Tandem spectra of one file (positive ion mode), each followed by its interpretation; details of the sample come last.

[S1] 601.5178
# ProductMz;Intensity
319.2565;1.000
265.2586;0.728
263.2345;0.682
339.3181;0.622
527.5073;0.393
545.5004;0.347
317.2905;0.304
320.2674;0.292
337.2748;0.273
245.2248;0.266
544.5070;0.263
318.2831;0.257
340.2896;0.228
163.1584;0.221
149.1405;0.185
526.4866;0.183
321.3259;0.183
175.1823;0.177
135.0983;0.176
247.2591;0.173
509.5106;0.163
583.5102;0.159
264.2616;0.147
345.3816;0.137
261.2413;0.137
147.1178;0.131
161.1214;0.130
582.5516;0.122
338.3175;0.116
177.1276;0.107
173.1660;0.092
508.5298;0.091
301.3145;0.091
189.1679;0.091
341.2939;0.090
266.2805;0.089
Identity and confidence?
Ion formula probably C39H69O4+. This scan alone may not settle the call. Elutes at 1646 s.

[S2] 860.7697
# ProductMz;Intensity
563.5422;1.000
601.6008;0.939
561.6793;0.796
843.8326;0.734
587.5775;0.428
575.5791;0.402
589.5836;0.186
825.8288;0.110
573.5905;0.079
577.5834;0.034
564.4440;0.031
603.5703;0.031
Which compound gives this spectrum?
Ion C54H102NO6+, likely [M+NH4]+ of C54H98O6; structure open. Elutes at 1648 s.

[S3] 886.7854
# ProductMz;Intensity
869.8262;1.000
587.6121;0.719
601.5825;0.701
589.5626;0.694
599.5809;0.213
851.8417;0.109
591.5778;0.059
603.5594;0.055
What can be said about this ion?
Ion formula probably C56H104NO6+. Elutes at 1650 s.

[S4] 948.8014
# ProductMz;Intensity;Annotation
603.5516;1.000;C43H71O+
931.8044;0.407;
627.5419;0.282;
649.5257;0.122;
647.5026;0.115;C43H67O4+
651.5370;0.056;C43H71O4+
601.5646;0.051;
625.5632;0.049;
341.3183;0.048;
311.2313;0.043;
913.8128;0.036;
What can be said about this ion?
Ion formula probably C61H106NO6+. Elutes at 1652 s.

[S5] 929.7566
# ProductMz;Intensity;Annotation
647.5757;1.000;
673.5726;0.683;C41H78NaO5+
625.5463;0.378;
599.5295;0.311;
649.5681;0.171;
648.5351;0.129;C40H72O6+•
597.5679;0.122;
623.5591;0.109;
674.5502;0.080;
651.6099;0.054;C45H79O2+
626.5232;0.051;
911.9078;0.047;
600.5567;0.041;
Which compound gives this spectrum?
Ion C59H102NaO6+, likely [M+Na]+ of C59H102O6; structure open. Likely class: Glycerolipids. This scan alone may not settle the call. Elutes at 1655 s.

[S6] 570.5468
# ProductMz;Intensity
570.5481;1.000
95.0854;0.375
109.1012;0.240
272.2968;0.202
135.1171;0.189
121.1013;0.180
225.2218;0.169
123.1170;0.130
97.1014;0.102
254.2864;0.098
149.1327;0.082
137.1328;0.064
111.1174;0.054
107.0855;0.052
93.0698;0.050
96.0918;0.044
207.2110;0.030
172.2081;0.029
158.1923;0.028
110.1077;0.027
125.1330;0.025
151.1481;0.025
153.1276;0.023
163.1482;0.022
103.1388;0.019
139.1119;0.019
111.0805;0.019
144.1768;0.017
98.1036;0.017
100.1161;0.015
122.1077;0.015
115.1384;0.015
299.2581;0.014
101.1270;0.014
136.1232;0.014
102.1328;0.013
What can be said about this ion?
Small ions: 163.1482 C12H19+, 153.1276 C10H17O+, 151.1481 C11H19+, 149.1327 C11H17+, 139.1119 C9H15O+, 137.1328 C10H17+, 135.1171 C10H15+, 125.1330 C9H17+, 123.1170 C9H15+, 121.1013 C9H13+, 111.1174 C8H15+, 109.1012 C8H13+, 107.0855 C8H11+, 97.1014 C7H13+, 95.0854 C7H11+, 93.0698 C7H9+. No confident formula. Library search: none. Elutes at 1660 s.

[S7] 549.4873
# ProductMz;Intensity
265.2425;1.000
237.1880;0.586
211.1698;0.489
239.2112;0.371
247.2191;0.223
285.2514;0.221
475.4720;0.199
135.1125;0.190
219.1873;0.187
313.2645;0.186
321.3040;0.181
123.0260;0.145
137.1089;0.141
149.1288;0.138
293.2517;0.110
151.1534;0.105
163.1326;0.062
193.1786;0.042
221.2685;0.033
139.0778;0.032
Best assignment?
Small ions: 163.1326 C8H19O3+, 149.1288 C6H17N2O2+, 135.1125 C5H15N2O2+. No confident formula. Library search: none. Elutes at 1662 s.

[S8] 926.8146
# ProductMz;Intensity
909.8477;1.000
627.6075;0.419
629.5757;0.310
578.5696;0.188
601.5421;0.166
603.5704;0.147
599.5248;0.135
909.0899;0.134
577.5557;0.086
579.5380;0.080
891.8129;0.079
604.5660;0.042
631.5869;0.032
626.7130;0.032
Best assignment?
Ion formula C59H108NO6+; adduct and structure open. This scan alone may not settle the call. Elutes at 1669 s.

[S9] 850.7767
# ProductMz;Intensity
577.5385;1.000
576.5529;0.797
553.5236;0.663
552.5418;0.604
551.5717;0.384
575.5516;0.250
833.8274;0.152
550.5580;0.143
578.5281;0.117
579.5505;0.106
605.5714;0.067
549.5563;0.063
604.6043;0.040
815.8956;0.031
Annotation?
Ion formula probably C53H102NO6+. What was isolated is the M+2 isotope of that ion. Elutes at 1670 s.

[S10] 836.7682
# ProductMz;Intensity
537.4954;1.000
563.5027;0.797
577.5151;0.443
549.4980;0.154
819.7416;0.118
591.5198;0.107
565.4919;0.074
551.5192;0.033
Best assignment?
Ion formula probably C52H102NO6+. This scan alone may not settle the call. Elutes at 1673 s.

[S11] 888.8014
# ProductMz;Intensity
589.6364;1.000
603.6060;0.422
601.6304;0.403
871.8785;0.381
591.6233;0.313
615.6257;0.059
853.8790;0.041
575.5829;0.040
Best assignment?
Ion formula probably C56H106NO6+. This scan alone may not settle the call. Elutes at 1676 s.

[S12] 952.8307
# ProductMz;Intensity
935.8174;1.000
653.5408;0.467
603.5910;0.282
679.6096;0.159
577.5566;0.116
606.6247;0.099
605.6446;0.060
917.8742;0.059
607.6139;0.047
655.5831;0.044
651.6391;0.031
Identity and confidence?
Ion formula probably C61H110NO6+. This scan alone may not settle the call. Elutes at 1678 s.

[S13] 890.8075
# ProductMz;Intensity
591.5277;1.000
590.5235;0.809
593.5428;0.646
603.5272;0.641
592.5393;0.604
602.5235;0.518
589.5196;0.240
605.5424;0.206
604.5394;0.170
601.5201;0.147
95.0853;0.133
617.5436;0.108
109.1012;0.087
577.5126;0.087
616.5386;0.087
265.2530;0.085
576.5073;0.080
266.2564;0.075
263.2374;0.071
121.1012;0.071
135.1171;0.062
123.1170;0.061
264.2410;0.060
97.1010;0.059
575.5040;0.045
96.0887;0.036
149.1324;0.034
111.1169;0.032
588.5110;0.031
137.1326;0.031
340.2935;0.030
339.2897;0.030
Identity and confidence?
Ion formula probably C56H106NO6+. What was isolated is the M+2 isotope of that ion. Elutes at 1680 s.

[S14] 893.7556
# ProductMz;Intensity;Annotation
611.5736;1.000;C40H76NaO2+
623.5657;0.879;
613.5886;0.736;C40H78NaO2+
625.5808;0.227;
637.5806;0.163;
589.5968;0.093;
597.5510;0.090;
591.5974;0.079;
612.5714;0.073;
624.5565;0.072;
601.6801;0.068;
614.5953;0.053;
609.5576;0.050;C40H74NaO2+
What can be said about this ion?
Ion C56H102NaO6+, likely [M+Na]+ of C56H102O6; structure open. This scan alone may not settle the call. Elutes at 1681 s.

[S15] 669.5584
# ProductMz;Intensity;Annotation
301.2144;1.000;C18H30NaO2+
669.5593;0.772;precursor
369.3524;0.139;C27H45+
161.1328;0.055;C12H17+
147.1171;0.046;C11H15+
135.1170;0.031;
What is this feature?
Tentatively the lipid CE 18:3 (C45H74O2, [M+Na]+). Elutes at 1685 s.

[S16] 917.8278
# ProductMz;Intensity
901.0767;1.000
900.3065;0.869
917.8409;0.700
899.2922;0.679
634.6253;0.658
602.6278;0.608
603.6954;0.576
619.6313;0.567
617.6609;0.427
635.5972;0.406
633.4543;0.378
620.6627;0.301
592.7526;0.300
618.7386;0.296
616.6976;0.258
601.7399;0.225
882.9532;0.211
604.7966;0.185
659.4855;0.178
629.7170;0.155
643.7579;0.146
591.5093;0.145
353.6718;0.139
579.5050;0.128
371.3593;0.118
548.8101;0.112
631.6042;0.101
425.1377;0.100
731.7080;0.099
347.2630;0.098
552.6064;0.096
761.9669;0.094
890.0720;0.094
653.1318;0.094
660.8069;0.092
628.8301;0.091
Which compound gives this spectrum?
Ion formula probably C57H109N2O6+. This ion alone may not settle the call. Elutes at 1690 s.

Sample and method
Mass spectrometer: LTQ Velos ETD
Sample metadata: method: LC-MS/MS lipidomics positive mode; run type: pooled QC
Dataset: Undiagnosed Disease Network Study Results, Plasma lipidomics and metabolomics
